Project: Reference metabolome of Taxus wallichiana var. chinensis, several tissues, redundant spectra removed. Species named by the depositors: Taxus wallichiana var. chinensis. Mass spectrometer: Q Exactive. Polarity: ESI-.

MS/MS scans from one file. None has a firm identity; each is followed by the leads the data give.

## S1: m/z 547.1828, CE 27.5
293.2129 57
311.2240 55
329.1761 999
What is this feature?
Ranked ion formulas (unconfirmed): C28H35O7S2- 0.10. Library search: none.

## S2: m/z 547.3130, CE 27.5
59.0138 105 C2H3O2-
101.0243 33
251.2017 999 C16H27O2-
253.0931 95 C9H17O8-
473.2112 47
487.2933 39
Annotation?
Best ion formula, uncertain: C27H47O11-.

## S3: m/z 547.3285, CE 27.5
59.0138 999 C2H3O2-
85.0297 54 C4H5O2-
121.0296 280 C7H5O2-
270.0782 31
287.1652 148 C18H23O3-
303.1960 44 C19H27O3-
425.2175 58 C22H33O8-
487.3078 795 C29H43O6- (C2H4O2 lost)
Best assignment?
Best ion formula, uncertain: C31H47O8-.

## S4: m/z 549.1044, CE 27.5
121.0296 999 C7H5O2-
165.0194 266 C8H5O4-
549.1035 430 precursor
What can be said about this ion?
Tentatively O=C(O)c1ccc(C(=O)OCCOC(=O)c2ccc(C(=O)OCCOC(=O)c3ccc(C(=O)O)cc3)cc2)cc1 or a related isomer (C28H22O12, [M-H]-).
Candidates for C28H22O12 [M-H]-, with the chance of each: O=C(O)c1ccc(C(=O)OCCOC(=O)c2ccc(C(=O)OCCOC(=O)c3ccc(C(=O)O)cc3)cc2)cc1: 0.38; something else: 0.62

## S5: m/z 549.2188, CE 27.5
59.0139 770 C2H3O2-
71.0137 338 C3H3O2-
73.0294 51 C3H5O2-
85.0294 58 C4H5O2-
89.0245 586 C3H5O3-
101.0244 349 C4H5O3-
113.0245 217 C5H5O3-
119.0349 126 C4H7O4-
125.0239 95 C6H5O3-
143.0348 72 C6H7O4-
161.0461 52 C6H9O5-
165.0919 999 C10H13O2-
179.0564 89 C6H11O6-
258.8103 46
289.0735 53
311.7450 55
323.0982 722 C12H19O10-
351.2166 211
360.0929 54
387.1830 74
415.0359 49
489.1987 68 C22H33O12- (C2H4O2 lost)
What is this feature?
Ion C24H37O14-, likely [M+CH3COO]- of C22H34O12; structure open.
Candidates for C22H34O12 [M+CH3COO]-, with the chance of each: Cc1cc(OC2OC(COC3OC(CO)C(O)C(O)C3O)C(O)C(O)C2O)c(C(C)C)cc1O (in silico): 0.06; jasminoside R, CC1=C(C(=O)OC2OC(COC3OC(CO)C(O)C(O)C3O)C(O)C(O)C2O)C(C)(C)CC=C1: 0.05; something else: 0.89

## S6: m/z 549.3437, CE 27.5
59.0139 999 C2H3O2-
549.3424 64 precursor
What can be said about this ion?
Best ion formula, uncertain: C31H49O8-.

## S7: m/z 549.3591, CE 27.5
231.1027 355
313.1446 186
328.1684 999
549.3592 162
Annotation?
Ranked ion formulas (unconfirmed): C35H49O5- 0.76. If right, neutral C35H50O5, [M-H]-. If C35H49O5-: peaks explained: 313.1446 C19H21O4-, 231.1027 C14H15O3-. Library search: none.

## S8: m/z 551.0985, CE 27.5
173.0610 50 C11H9O2-
307.0613 49 C18H11O5-
331.0612 196 C20H11O5-
375.0511 999 C21H11O7-
551.0986 818 precursor
What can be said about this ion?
Tentatively Podocarpusflavone A, COc1ccc(-c2cc(=O)c3c(O)cc(O)c(-c4cc(-c5cc(=O)c6c(O)cc(O)cc6o5)ccc4O)c3o2)cc1 or a related isomer (C31H20O10, [M-H]-). Likely class: Flavonoids.
Candidates for C31H20O10 [M-H]-, with the chance of each: Podocarpusflavone A, COc1ccc(-c2cc(=O)c3c(O)cc(O)c(-c4cc(-c5cc(=O)c6c(O)cc(O)cc6o5)ccc4O)c3o2)cc1: 0.40; something else: 0.60
